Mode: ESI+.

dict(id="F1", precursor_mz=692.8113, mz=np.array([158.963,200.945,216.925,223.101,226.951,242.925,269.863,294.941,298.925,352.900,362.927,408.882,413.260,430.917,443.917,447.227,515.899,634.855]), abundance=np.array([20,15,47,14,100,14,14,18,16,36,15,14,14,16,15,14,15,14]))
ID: Reads as inorganic or metal-containing ion. Confidence 0.65. It comes off at 12.4 min.

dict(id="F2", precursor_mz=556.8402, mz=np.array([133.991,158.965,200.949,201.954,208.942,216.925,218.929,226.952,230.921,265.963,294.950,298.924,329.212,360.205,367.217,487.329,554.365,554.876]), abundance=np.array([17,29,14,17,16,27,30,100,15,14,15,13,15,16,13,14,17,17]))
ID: Reads as inorganic or metal-containing ion. Confidence 0.65. It comes off at 12.3 min.

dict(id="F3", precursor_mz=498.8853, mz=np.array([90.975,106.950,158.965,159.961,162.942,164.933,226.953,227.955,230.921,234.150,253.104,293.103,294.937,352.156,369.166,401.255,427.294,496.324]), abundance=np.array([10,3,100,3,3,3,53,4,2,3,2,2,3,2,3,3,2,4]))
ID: Reads as inorganic or metal-containing ion. Confidence 0.80. It comes off at 13.0 min.

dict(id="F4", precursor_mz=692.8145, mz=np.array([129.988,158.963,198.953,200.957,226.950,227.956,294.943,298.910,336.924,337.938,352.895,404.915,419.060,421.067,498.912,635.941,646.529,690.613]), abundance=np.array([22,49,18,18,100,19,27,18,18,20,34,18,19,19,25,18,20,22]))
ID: Reads as inorganic or metal-containing ion. Confidence 0.65. It comes off at 12.2 min.

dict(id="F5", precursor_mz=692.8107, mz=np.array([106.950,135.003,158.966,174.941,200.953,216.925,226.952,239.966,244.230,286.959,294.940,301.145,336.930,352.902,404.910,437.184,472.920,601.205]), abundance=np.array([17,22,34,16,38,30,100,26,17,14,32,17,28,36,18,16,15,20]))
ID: Reads as inorganic or metal-containing ion. Confidence 0.65. It comes off at 12.4 min.

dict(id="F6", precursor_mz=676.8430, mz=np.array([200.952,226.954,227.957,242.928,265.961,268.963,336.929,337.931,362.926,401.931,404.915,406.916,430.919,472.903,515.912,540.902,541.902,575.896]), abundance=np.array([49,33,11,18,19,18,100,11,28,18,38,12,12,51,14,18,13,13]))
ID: Reads as inorganic or metal-containing ion. Confidence 0.65. It comes off at 12.2 min.

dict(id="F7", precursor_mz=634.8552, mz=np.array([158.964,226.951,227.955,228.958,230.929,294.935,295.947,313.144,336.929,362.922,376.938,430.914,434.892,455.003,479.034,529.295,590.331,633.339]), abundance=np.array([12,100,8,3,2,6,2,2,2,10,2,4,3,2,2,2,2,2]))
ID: Reads as inorganic or metal-containing ion. Confidence 0.80. It comes off at 12.5 min.

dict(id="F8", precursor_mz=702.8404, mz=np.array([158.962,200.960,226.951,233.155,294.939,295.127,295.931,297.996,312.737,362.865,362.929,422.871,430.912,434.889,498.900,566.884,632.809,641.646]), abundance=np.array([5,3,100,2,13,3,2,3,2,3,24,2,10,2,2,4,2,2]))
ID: Likely salt cluster ion: C7H9N2O21Na9K+. Confidence 0.57. It comes off at 12.3 min.

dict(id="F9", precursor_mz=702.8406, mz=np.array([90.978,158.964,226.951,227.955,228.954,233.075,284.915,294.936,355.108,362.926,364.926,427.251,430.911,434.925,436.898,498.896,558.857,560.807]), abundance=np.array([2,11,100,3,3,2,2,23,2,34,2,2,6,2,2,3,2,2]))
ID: Likely salt cluster ion: C7H9N2O21Na9K+. Confidence 0.57. It comes off at 12.8 min.

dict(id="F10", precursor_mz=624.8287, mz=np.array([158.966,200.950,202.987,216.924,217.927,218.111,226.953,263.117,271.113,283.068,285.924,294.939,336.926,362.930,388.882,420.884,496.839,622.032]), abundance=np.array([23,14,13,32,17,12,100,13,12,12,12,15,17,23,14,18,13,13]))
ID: Reads as inorganic or metal-containing ion. Confidence 0.65. It comes off at 12.2 min.

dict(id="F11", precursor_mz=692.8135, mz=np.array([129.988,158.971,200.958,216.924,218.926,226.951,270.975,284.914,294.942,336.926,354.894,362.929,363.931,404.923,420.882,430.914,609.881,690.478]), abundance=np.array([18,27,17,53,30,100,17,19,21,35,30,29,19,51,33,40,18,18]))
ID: Reads as inorganic or metal-containing ion. Confidence 0.65. It comes off at 12.3 min.

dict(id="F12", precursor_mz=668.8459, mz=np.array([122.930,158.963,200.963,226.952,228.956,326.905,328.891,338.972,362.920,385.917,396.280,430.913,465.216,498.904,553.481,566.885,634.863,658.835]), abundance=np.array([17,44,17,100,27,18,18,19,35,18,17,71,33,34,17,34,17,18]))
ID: Reads as inorganic or metal-containing ion. Confidence 0.65. It comes off at 12.8 min.

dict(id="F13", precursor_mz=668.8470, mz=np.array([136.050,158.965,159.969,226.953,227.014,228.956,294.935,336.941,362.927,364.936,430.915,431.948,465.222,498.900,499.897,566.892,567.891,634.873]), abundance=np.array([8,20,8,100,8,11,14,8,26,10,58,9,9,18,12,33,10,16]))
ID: Reads as inorganic or metal-containing ion. Confidence 0.80. It comes off at 13.2 min.

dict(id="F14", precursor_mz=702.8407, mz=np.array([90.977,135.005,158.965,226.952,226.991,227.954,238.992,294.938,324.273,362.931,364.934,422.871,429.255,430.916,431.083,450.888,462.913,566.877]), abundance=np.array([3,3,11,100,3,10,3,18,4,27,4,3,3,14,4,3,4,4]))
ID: Likely salt cluster ion: C7H9N2O21Na9K+. Confidence 0.57. It comes off at 12.3 min.

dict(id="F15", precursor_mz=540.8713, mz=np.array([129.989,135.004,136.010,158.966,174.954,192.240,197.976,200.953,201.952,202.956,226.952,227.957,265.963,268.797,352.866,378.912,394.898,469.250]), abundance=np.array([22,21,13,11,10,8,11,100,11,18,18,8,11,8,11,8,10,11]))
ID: Reads as inorganic or metal-containing ion. Confidence 0.65. It comes off at 12.3 min.

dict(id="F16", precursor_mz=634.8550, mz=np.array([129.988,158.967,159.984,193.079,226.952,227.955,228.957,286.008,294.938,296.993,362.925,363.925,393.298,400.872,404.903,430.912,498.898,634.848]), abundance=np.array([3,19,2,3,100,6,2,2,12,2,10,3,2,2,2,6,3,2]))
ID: Reads as inorganic or metal-containing ion. Confidence 0.80. It comes off at 12.5 min.

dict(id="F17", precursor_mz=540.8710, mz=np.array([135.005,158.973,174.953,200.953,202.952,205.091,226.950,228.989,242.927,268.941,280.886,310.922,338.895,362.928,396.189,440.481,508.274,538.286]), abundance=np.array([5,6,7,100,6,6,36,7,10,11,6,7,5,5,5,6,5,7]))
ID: Reads as inorganic or metal-containing ion. Confidence 0.65. It comes off at 13.1 min.

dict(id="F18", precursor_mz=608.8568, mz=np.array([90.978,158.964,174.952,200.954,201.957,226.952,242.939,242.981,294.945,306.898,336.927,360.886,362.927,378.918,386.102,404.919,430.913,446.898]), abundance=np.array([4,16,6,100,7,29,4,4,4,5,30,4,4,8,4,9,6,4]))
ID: Reads as inorganic or metal-containing ion. Confidence 0.65. It comes off at 13.2 min.

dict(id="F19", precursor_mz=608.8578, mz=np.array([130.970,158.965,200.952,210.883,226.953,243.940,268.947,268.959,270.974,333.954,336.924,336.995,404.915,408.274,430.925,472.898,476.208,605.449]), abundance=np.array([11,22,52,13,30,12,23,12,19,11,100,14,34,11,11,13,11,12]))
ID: Reads as inorganic or metal-containing ion. Confidence 0.65. It comes off at 12.3 min.

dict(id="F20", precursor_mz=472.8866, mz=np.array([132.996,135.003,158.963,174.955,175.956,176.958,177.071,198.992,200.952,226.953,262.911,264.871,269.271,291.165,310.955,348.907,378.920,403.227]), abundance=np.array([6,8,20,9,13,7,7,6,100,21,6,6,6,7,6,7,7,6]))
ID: Reads as inorganic or metal-containing ion. Confidence 0.65. It comes off at 13.2 min.

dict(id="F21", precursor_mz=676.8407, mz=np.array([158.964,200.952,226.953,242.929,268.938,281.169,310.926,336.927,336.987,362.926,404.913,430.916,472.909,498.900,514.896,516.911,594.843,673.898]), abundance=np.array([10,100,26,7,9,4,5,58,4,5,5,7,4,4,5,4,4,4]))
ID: Reads as inorganic or metal-containing ion. Confidence 0.65. It comes off at 13.1 min.

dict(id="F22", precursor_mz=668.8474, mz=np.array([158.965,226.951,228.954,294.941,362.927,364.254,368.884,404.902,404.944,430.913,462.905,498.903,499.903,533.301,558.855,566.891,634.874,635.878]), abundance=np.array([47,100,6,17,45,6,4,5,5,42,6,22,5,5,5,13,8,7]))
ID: Reads as inorganic or metal-containing ion. Confidence 0.80. It comes off at 13.1 min.

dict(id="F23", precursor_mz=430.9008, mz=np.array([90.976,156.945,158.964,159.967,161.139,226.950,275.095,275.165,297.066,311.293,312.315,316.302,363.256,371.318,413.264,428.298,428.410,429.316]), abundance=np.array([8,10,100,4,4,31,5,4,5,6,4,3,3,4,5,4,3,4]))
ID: Reads as inorganic or metal-containing ion. Confidence 0.80. It comes off at 13.0 min.

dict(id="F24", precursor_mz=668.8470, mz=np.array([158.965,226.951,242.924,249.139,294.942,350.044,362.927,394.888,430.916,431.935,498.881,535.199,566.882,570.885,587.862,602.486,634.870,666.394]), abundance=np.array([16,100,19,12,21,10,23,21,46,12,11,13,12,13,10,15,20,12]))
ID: Reads as inorganic or metal-containing ion. Confidence 0.65. It comes off at 12.8 min.

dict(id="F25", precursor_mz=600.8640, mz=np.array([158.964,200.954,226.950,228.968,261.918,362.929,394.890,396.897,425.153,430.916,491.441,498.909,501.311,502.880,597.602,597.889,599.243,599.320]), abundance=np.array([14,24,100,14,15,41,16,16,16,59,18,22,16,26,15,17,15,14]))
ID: Reads as inorganic or metal-containing ion. Confidence 0.65. It comes off at 12.9 min.

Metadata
Sample origin: Porites compressa
Instrument: maXis
Study design: Coral samples collected for a workshop demonstration of mass spectrometry data analysis. Bleached Porites compressa samples were analysed, with no defined experimental comparison.
Health: bleached
Material: coral
Method: maXis
Data set: Coral Workshop Data Hawaii Institute of Marine Biology
Accession: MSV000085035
